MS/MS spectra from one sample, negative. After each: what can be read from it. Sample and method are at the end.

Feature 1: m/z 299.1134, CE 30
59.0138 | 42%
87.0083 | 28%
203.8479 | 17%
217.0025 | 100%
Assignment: Ion formula C14H19O7-; adduct and structure open. Another ion of the same compound would help confirm this. The spectrum may be mixed. Observed at 2.0 min.

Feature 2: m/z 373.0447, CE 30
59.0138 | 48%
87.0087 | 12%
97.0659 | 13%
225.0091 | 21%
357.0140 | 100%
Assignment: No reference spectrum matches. Formula candidates: C11H19O10P2- 0.18. The spectrum may be mixed. Observed at 2.0 min.

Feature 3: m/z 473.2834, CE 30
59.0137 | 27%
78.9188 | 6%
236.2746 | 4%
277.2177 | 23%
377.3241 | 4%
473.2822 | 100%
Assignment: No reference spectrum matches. Formula candidates: C27H41N2O3S- 0.09. The spectrum may be mixed. Observed at 2.0 min.

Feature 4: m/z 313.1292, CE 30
59.0138 | 100% C2H3O2-
87.0087 | 19% C3H3O3-
145.0870 | 21% C7H13O3-
254.0993 | 18%
299.0228 | 18%
Assignment: Best ion formula, uncertain: C15H21O7-. Confidence 0.71. The spectrum may be mixed. Observed at 2.0 min.

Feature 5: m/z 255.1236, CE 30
87.0083 | 100% C3H3O3-
193.1558 | 67%
255.1227 | 84% C13H19O5- precursor
Assignment: Ion formula C13H19O5-; adduct and structure open. This scan alone may not settle the call. Confidence 0.93. The spectrum may be mixed. Observed at 2.0 min.
Structure candidates for C13H20O5 [M-H]-, most likely first: Tricladic acid A, C=C(C(=O)O)C(=CCCCCCC(C)O)C(=O)O, p=0.04; Tricladic acid B, C=C(C(=O)O)C(=CCCCCC(O)CC)C(=O)O, p=0.04; Tricladic acid C, C=C(C(=O)O)C(=CCCCCCCCO)C(=O)O, p=0.04; none of these, p=0.88

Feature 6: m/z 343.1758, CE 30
59.0139 | 100% C2H3O2-
189.2001 | 28%
Assignment: Ion formula C17H27O7-; adduct and structure open. This scan alone may not settle the call. Confidence 0.97. The spectrum may be mixed. Observed at 2.0 min.

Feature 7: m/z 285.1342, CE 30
59.0139 | 100% C2H3O2-
62.0142 | 36%
87.0086 | 46% C3H3O3-
94.0768 | 31%
Assignment: C14H21O6-; most likely C14H22O6 as [M-H]-. No structure assigned. Confidence 0.72. The spectrum may be mixed. Observed at 2.0 min.

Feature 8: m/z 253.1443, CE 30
93.0680 | 16%
209.1551 | 100% C13H21O2- loss of CO2
Assignment: C14H21O4-; most likely C14H22O4 as [M-H]-. No structure assigned. This scan alone may not settle the call. Confidence 0.74. The spectrum may be mixed. Observed at 2.0 min.
Structure candidates for C14H22O4 [M-H]-, most likely first: C=C1C(=O)OC(CCCCCCCC)C1C(=O)O, p=0.23; none of these, p=0.77

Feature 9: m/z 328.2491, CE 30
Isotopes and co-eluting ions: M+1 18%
59.0138 | 100% C2H3O2-
60.0171 | 12%
87.0089 | 10% C3H3O3-
143.0711 | 14% C7H11O3-
Assignment: Ion formula C18H34NO4-; adduct and structure open. This scan alone may not settle the call. Confidence 0.94. Observed at 2.0 min.

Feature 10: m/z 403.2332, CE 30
59.0054 | 18%
59.0138 | 100% C2H3O2-
113.0613 | 40% C6H9O2-
121.1435 | 20%
181.9069 | 19%
255.1498 | 20%
Assignment: Best ion formula, uncertain: C20H35O8-. Confidence 0.81. The spectrum may be mixed. Observed at 2.0 min.

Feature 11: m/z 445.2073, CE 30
59.0140 | 100% C2H3O2-
73.0296 | 24% C3H5O2-
214.0413 | 25%
427.0541 | 29%
Assignment: Best ion formula, uncertain: C21H33O10-. Confidence 0.64. The spectrum may be mixed. Observed at 2.0 min.

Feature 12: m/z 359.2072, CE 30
59.0138 | 100% C2H3O2-
73.0295 | 18% C3H5O2-
87.0090 | 32% C3H3O3-
261.0533 | 16%
267.1625 | 15%
Assignment: Best ion formula, uncertain: C18H31O7-. Confidence 0.80. The spectrum may be mixed. Observed at 2.0 min.

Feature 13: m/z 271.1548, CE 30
59.0140 | 84% C2H3O2-
67.9764 | 74%
87.0088 | 83% C3H3O3-
227.1319 | 89%
271.1533 | 100% C14H23O5- precursor
Assignment: Best ion formula, uncertain: C14H23O5-. Confidence 0.89. The spectrum may be mixed. Observed at 2.0 min.

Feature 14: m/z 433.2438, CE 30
59.0137 | 100% C2H3O2-
61.9335 | 18%
87.0087 | 28% C3H3O3-
99.0457 | 20% C5H7O2-
284.9726 | 25%
357.0149 | 62%
416.8976 | 20%
Assignment: Best ion formula, uncertain: C21H37O9-. This scan alone may not settle the call. Confidence 0.83. The spectrum may be mixed. Observed at 2.0 min.

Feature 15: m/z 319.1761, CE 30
59.0138 | 100% C2H3O2-
87.0087 | 31% C3H3O3-
127.0758 | 34% C7H11O2-
129.0556 | 47% C6H9O3-
132.9446 | 21%
Assignment: Best ion formula, uncertain: C15H27O7-. Confidence 0.85. The spectrum may be mixed. Observed at 2.0 min.

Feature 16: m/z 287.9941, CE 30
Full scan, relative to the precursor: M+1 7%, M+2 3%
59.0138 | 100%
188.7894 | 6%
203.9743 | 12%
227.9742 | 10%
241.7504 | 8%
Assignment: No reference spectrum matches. Formula candidates: C8H8N3O5P2- 0.35. Mass differences fit C2H4O2 to 227.9742. Observed at 2.1 min.

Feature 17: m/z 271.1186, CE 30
59.0138 | 57% C2H3O2-
83.0133 | 32% C4H3O2-
122.0382 | 30% C7H6O2-•
141.0551 | 34% C7H9O3-
147.1084 | 32%
183.1025 | 48% C10H15O3- loss of C3H4O3
208.1578 | 23%
271.1193 | 100% C13H19O6- precursor
Assignment: Best ion formula, uncertain: C13H19O6-. Confidence 0.65. The spectrum may be mixed. Observed at 2.1 min.
Structure candidates for C13H20O6 [M-H]-, most likely first: [2,2-dimethyl-3-(3-oxobutanoyloxy)propyl] 3-oxobutanoate, CC(=O)CC(=O)OCC(C)(C)COC(=O)CC(C)=O, p=0.22; none of these, p=0.78

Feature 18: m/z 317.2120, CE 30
57.0345 | 20% C3H5O-
59.0137 | 100% C2H3O2-
87.0089 | 34% C3H3O3-
99.0453 | 43% C5H7O2-
113.0611 | 10% C6H9O2-
143.0710 | 13% C7H11O3-
234.9750 | 14%
235.9743 | 19%
257.1390 | 21%
317.2078 | 34%
Assignment: Best ion formula, uncertain: C20H29O3-. Confidence 0.85. The spectrum may be mixed. Observed at 2.1 min.

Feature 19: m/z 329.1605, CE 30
59.0138 | 100% C2H3O2-
60.0172 | 10%
66.9484 | 3%
87.0089 | 6% C3H3O3-
95.0861 | 3%
138.0458 | 3%
143.0718 | 4%
184.1185 | 3%
329.1618 | 6% C16H25O7- precursor
Assignment: Best ion formula, uncertain: C16H25O7-. This scan alone may not settle the call. Confidence 0.83. The spectrum may be mixed. Observed at 2.1 min.

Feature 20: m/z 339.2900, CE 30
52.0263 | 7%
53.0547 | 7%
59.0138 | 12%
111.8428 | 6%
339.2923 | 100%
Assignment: Best ion formula, uncertain: C21H39O3-. The spectrum may be mixed. Observed at 2.1 min.

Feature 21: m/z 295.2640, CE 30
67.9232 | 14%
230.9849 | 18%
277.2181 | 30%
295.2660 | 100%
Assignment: Ion formula C19H35O2-; adduct and structure open. This scan alone may not settle the call. The spectrum may be mixed. Observed at 2.1 min.

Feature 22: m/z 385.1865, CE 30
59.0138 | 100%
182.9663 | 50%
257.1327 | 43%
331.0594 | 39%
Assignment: Best ion formula, uncertain: C19H29O8-. This scan alone may not settle the call. Much of the strong signal is not assigned to this ion. The spectrum may be mixed. Observed at 2.1 min.

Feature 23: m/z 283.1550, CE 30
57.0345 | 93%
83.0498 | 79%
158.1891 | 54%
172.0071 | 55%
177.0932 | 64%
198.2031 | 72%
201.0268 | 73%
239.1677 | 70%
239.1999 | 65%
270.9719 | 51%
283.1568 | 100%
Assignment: Best ion formula, uncertain: C15H23O5-. The spectrum may be mixed. Observed at 2.1 min.

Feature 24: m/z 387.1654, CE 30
59.0138 | 100% C2H3O2-
87.0089 | 20% C3H3O3-
99.0446 | 17% C5H7O2-
141.0168 | 19%
155.0891 | 15%
184.8375 | 16%
215.7874 | 15%
225.8902 | 17%
Assignment: Ion formula C18H27O9-; adduct and structure open. This scan alone may not settle the call. Confidence 0.90. The spectrum may be mixed. Observed at 2.1 min.

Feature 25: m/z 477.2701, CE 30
57.0346 | 31% C3H5O-
59.0140 | 100% C2H3O2-
61.9885 | 39%
73.0296 | 34% C3H5O2-
80.9168 | 40%
97.0658 | 43% C6H9O-
243.9319 | 25%
429.3907 | 27%
Assignment: Best ion formula, uncertain: C23H41O10-. Another ion of the same compound would help confirm this. Confidence 0.81. The spectrum may be mixed. Observed at 2.1 min.

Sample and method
Organism or sample type: Caenorhabditis elegans
Acquired on: Thermo Orbitrap ID-X Tribrid
Run details: medium: NGM plates with OP50, 51 mM NaCl; material: whole worms (day 1 adults); method: negative mode lipidomics, C18; genotype: wild type; time: day 1 adult; sample source: C.Elegans tissue
Data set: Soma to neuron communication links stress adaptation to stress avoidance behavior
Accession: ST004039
